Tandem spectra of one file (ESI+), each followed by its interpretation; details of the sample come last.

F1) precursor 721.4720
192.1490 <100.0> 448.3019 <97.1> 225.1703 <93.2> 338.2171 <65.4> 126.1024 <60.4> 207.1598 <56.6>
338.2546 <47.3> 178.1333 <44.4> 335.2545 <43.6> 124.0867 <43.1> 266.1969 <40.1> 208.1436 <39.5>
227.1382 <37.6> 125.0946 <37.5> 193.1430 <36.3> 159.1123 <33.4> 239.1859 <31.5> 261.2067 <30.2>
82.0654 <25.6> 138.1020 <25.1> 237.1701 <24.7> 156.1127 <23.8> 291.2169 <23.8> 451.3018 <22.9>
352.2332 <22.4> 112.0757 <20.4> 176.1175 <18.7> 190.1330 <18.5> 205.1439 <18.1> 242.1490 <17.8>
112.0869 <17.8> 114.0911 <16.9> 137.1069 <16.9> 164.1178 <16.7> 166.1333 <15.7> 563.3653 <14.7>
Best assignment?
By mass alone: 166.1333 C9H16N3+, 164.1178 C9H14N3+, 156.1127 C7H14N3O+, 138.1020 C7H12N3+, 137.1069 C8H13N2+, 126.1024 C6H12N3+, 124.0867 C6H10N3+, 112.0869 C5H10N3+, 112.0757 C6H10NO+, 82.0654 C5H8N+. Formula: undetermined. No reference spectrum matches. Retention 229 s.

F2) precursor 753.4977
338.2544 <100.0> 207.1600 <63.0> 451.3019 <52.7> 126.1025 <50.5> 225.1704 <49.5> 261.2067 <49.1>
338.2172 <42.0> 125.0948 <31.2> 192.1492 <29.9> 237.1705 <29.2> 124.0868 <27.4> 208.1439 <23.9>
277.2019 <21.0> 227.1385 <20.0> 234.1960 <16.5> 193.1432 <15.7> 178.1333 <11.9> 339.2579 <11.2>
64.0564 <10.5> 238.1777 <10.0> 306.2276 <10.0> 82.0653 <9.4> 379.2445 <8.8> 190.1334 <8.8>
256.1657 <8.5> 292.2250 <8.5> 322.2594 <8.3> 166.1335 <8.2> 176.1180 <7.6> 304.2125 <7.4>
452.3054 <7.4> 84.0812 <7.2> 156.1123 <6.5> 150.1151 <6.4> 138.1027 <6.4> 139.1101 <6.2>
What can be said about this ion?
By mass alone: 166.1335 C9H16N3+, 138.1027 C7H12N3+, 126.1025 C6H12N3+, 124.0868 C6H10N3+, 84.0812 C5H10N+, 82.0653 C5H8N+. Formula: undetermined. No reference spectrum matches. Retention 229 s.

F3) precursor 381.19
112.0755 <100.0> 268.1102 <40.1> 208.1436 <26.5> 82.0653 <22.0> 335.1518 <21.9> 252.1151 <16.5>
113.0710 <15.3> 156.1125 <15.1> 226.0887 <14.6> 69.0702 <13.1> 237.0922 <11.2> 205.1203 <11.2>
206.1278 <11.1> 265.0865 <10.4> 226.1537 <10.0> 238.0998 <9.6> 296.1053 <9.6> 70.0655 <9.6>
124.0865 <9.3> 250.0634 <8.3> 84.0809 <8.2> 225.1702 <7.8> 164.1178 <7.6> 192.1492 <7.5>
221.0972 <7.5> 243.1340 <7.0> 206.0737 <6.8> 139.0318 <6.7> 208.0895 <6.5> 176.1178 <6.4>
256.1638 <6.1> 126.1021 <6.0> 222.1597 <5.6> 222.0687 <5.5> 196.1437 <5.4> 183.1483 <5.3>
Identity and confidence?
By mass alone: 164.1178 C9H14N3+, 126.1021 C6H12N3+, 124.0865 C6H10N3+, 113.0710 C5H9N2O+, 84.0809 C5H10N+, 82.0653 C5H8N+, 70.0655 C4H8N+, 69.0702 C5H9+. Formula: undetermined. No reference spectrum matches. Retention 230 s.

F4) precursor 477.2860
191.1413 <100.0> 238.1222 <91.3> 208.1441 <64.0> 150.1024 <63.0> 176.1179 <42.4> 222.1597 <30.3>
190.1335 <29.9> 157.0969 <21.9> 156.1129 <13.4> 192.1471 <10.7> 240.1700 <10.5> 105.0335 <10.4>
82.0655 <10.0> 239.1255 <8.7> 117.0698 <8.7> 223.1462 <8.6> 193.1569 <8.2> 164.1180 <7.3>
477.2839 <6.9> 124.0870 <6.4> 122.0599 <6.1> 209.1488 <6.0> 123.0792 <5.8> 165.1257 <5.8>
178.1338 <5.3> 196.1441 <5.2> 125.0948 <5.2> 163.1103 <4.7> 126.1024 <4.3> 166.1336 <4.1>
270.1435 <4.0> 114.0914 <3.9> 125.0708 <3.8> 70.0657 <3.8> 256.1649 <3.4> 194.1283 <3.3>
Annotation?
By mass alone: 164.1180 C9H14N3+, 156.1129 C7H14N3O+, 150.1024 C8H12N3+, 124.0870 C6H10N3+, 117.0698 C9H9+, 82.0655 C5H8N+. Formula: undetermined. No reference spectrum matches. Retention 231 s.

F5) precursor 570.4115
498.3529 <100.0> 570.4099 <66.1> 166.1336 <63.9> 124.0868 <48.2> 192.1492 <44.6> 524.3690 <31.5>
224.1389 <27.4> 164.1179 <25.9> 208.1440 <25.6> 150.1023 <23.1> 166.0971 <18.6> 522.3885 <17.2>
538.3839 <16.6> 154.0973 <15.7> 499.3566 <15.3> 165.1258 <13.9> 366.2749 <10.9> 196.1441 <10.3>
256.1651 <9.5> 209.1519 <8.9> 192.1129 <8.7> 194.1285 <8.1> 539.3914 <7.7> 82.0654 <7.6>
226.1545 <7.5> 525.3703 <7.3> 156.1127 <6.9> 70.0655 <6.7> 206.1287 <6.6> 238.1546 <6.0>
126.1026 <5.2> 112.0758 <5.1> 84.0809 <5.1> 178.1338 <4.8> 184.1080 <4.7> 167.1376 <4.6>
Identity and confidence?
By mass alone: 166.1336 C9H16N3+, 166.0971 C8H12N3O+, 164.1179 C9H14N3+, 156.1127 C7H14N3O+, 154.0973 C7H12N3O+, 150.1023 C8H12N3+, 126.1026 C6H12N3+, 124.0868 C6H10N3+, 112.0758 C6H10NO+, 84.0809 C5H10N+, 82.0654 C5H8N+, 70.0655 C4H8N+. Formula: undetermined. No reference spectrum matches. Retention 231 s.

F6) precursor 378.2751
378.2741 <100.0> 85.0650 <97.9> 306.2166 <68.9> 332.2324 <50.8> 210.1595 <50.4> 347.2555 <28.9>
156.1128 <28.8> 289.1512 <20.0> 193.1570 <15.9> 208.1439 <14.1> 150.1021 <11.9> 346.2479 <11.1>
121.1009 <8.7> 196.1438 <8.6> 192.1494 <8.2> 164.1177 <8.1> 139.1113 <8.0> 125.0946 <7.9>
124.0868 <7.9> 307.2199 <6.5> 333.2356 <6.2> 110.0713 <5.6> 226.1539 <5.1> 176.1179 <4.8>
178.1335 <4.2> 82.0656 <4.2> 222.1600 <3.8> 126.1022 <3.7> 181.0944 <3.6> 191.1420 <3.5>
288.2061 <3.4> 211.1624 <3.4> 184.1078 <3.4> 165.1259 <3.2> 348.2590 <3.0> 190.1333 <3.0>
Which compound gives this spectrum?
By mass alone: 164.1177 C9H14N3+, 156.1128 C7H14N3O+, 150.1021 C8H12N3+, 124.0868 C6H10N3+, 121.1009 C9H13+, 110.0713 C5H8N3+, 85.0650 C5H9O+. Formula: undetermined. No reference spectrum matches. Retention 232 s.

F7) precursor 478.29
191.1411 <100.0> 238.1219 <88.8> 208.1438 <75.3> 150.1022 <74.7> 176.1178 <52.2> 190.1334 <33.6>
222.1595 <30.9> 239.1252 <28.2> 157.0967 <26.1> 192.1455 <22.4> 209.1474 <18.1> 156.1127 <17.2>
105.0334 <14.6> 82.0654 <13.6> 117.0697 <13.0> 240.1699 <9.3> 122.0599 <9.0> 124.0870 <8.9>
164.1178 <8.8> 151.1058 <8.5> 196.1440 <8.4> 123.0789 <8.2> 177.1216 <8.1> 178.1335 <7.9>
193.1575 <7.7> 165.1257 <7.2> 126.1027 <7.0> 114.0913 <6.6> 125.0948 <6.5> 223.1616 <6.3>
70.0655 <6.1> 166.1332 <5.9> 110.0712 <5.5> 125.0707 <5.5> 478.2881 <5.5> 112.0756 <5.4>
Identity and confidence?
By mass alone: 164.1178 C9H14N3+, 156.1127 C7H14N3O+, 150.1022 C8H12N3+, 126.1027 C6H12N3+, 124.0870 C6H10N3+, 117.0697 C9H9+, 110.0712 C5H8N3+, 82.0654 C5H8N+, 70.0655 C4H8N+. Formula: undetermined. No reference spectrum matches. Retention 232 s.

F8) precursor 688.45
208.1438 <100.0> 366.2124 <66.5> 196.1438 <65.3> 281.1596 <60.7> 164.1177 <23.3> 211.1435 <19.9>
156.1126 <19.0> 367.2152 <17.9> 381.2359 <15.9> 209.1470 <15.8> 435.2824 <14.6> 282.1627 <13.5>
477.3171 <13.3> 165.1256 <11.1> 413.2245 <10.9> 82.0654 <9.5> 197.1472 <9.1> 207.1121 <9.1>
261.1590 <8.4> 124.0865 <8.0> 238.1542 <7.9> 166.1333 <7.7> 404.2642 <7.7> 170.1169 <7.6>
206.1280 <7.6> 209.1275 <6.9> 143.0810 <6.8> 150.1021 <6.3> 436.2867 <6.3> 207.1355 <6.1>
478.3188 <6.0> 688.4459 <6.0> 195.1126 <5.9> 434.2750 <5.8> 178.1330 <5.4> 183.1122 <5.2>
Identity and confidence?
By mass alone: 164.1177 C9H14N3+, 156.1126 C7H14N3O+, 150.1021 C8H12N3+, 143.0810 C6H11N2O2+, 124.0865 C6H10N3+, 82.0654 C5H8N+. Formula: undetermined. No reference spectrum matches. Retention 232 s.

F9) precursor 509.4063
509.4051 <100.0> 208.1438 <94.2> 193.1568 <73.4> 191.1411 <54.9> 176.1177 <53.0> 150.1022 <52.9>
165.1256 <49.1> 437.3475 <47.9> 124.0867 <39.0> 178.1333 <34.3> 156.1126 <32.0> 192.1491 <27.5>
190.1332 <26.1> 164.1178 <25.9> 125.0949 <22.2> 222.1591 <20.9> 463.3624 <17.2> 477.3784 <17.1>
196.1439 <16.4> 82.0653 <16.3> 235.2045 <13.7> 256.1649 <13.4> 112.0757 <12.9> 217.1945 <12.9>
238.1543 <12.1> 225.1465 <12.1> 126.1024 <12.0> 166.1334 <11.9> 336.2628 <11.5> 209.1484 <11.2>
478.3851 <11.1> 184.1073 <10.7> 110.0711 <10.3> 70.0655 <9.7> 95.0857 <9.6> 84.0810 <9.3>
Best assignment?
By mass alone: 166.1334 C9H16N3+, 164.1178 C9H14N3+, 156.1126 C7H14N3O+, 150.1022 C8H12N3+, 126.1024 C6H12N3+, 124.0867 C6H10N3+, 110.0711 C5H8N3+, 95.0857 C7H11+, 84.0810 C5H10N+, 82.0653 C5H8N+, 70.0655 C4H8N+. Formula: undetermined. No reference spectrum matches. Retention 233 s.

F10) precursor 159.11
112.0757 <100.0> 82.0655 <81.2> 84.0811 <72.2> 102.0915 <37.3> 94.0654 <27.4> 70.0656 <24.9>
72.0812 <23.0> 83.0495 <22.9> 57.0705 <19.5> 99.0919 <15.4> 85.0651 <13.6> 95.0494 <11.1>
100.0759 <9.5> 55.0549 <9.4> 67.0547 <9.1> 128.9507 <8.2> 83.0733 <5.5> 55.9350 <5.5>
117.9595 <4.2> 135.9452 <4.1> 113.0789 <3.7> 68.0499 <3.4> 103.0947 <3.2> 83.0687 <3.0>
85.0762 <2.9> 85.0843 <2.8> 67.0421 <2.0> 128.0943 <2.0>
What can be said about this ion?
Formula: undetermined. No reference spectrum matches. Retention 233 s.

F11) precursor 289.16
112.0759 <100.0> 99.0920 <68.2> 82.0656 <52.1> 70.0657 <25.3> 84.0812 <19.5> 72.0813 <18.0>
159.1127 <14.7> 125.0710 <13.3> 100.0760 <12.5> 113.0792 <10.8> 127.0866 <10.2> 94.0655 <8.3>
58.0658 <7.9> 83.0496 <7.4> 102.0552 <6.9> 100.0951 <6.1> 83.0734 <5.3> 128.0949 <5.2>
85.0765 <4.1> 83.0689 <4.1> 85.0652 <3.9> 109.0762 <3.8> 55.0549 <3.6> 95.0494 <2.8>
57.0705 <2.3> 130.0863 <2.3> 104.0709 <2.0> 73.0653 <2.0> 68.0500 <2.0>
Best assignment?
By mass alone: 125.0710 C6H9N2O+, 112.0759 C6H10NO+, 102.0552 C4H8NO2+, 100.0760 C5H10NO+, 99.0920 C5H11N2+, 94.0655 C6H8N+, 84.0812 C5H10N+, 83.0496 C5H7O+, 82.0656 C5H8N+, 72.0813 C4H10N+, 70.0657 C4H8N+, 58.0658 C3H8N+. Often a marker: 84.0812 (lysine or pipecolate immonium), 70.0657 (proline immonium); isomers are possible. Formula: undetermined. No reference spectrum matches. Retention 233 s.

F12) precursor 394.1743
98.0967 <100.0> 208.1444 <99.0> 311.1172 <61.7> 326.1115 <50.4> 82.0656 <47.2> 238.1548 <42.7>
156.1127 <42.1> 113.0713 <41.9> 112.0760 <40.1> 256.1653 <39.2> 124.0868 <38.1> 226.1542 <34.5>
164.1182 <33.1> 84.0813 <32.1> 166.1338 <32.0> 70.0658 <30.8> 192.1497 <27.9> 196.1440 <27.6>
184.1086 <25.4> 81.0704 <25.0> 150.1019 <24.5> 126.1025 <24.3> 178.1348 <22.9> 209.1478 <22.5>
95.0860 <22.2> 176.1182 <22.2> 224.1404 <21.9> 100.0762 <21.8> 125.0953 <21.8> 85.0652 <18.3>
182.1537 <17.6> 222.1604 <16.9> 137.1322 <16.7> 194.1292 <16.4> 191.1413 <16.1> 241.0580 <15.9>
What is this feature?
By mass alone: 166.1338 C9H16N3+, 164.1182 C9H14N3+, 156.1127 C7H14N3O+, 137.1322 C10H17+, 126.1025 C6H12N3+, 124.0868 C6H10N3+, 113.0713 C5H9N2O+, 112.0760 C6H10NO+, 100.0762 C5H10NO+, 98.0967 C6H12N+, 95.0860 C7H11+, 85.0652 C5H9O+, 84.0813 C5H10N+, 82.0656 C5H8N+, 81.0704 C6H9+, 70.0658 C4H8N+. Often a marker: 84.0813 (lysine or pipecolate immonium), 70.0658 (proline immonium); isomers are possible. Formula: undetermined. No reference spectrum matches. Retention 234 s.

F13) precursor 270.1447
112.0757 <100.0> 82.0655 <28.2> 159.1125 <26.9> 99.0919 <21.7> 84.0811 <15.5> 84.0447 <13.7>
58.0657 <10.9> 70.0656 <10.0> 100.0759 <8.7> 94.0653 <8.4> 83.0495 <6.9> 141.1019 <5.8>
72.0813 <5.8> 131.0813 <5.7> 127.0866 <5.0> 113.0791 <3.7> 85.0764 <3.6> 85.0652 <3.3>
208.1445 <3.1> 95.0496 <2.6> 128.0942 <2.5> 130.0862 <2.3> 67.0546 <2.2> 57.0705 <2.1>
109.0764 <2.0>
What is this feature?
By mass alone: 131.0813 C5H11N2O2+, 112.0757 C6H10NO+, 100.0759 C5H10NO+, 99.0919 C5H11N2+, 94.0653 C6H8N+, 84.0811 C5H10N+, 84.0447 C4H6NO+, 83.0495 C5H7O+, 82.0655 C5H8N+, 72.0813 C4H10N+, 70.0656 C4H8N+, 58.0657 C3H8N+. Often a marker: 84.0811 (lysine or pipecolate immonium); isomers are possible. Formula: undetermined. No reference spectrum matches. Retention 234 s.

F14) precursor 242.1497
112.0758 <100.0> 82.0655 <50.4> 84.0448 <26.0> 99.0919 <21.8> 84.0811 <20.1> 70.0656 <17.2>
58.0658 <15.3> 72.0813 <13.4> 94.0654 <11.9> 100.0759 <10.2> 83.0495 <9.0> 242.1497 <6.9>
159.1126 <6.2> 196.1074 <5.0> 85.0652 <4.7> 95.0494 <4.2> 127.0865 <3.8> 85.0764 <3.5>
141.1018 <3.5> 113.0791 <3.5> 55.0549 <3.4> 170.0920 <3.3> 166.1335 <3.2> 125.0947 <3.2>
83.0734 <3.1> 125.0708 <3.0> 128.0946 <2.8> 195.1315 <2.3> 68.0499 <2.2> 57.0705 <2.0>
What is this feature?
By mass alone: 112.0758 C6H10NO+, 100.0759 C5H10NO+, 99.0919 C5H11N2+, 94.0654 C6H8N+, 84.0811 C5H10N+, 84.0448 C4H6NO+, 83.0495 C5H7O+, 82.0655 C5H8N+, 72.0813 C4H10N+, 70.0656 C4H8N+, 58.0658 C3H8N+. Often a marker: 84.0811 (lysine or pipecolate immonium), 84.0448 (glutamate or glutamine fragment), 70.0656 (proline immonium); isomers are possible. Formula: undetermined. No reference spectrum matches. Retention 234 s.

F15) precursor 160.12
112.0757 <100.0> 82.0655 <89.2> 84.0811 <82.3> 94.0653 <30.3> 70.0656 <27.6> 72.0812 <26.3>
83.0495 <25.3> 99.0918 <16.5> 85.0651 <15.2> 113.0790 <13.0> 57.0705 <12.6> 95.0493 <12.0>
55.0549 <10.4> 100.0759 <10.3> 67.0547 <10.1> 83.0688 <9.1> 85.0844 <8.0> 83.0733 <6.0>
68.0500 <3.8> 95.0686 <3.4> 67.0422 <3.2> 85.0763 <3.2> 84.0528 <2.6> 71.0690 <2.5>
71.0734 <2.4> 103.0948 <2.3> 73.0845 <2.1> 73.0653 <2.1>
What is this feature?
By mass alone: 100.0759 C5H10NO+, 99.0918 C5H11N2+, 85.0651 C5H9O+, 84.0811 C5H10N+. Often a marker: 84.0811 (lysine or pipecolate immonium); isomers are possible. Formula: undetermined. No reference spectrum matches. Retention 234 s.

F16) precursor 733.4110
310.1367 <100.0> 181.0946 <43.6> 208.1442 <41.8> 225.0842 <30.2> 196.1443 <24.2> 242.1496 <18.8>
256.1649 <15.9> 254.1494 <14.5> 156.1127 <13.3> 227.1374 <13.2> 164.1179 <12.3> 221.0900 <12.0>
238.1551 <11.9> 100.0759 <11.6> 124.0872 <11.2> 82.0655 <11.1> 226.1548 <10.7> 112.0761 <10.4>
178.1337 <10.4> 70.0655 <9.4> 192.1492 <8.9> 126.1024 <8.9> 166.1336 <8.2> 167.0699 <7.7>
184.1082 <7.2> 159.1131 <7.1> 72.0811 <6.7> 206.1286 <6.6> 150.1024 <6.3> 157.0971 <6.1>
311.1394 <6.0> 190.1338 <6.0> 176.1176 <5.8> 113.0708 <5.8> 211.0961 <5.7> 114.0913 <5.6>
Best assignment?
By mass alone: 166.1336 C9H16N3+, 164.1179 C9H14N3+, 159.1131 C7H15N2O2+, 156.1127 C7H14N3O+, 150.1024 C8H12N3+, 126.1024 C6H12N3+, 124.0872 C6H10N3+, 113.0708 C5H9N2O+, 112.0761 C6H10NO+, 100.0759 C5H10NO+, 82.0655 C5H8N+, 72.0811 C4H10N+, 70.0655 C4H8N+. Formula: undetermined. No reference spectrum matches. Retention 234 s.

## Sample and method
Source: Euphorbiaceae
Mass spectrometer: Q-Exactive Plus
Preparation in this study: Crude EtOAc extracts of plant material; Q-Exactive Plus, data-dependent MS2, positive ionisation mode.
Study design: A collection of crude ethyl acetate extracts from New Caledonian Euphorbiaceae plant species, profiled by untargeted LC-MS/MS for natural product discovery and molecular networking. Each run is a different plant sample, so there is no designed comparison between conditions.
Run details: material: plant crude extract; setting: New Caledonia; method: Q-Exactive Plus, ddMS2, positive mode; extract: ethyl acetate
Dataset: New Caledonian Euphorbiaceae part1
